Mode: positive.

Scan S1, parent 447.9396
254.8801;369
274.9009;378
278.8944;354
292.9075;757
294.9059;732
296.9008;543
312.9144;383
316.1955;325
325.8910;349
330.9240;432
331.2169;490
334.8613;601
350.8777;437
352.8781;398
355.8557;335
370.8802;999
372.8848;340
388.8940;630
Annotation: Likely inorganic or metal-containing ion. Observed at 1.5 min.

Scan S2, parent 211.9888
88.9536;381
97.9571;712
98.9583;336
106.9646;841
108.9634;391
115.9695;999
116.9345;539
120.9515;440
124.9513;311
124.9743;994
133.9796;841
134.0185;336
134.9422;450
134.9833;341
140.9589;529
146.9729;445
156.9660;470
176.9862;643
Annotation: Likely inorganic or metal-containing ion. Observed at 1.5 min.

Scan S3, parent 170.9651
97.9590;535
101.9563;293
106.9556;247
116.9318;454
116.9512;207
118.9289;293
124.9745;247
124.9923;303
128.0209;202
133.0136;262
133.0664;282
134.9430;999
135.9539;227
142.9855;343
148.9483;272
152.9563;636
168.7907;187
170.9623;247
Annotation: Likely inorganic or metal-containing ion. Observed at 1.5 min.

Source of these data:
Species: Homo sapiens
Mass spectrometer: maXis
Preparation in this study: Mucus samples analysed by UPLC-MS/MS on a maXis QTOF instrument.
Material: sinus mucus
Data set: CF sinusitis samples
Tags: cystic fibrosis, sinusitis, sputum
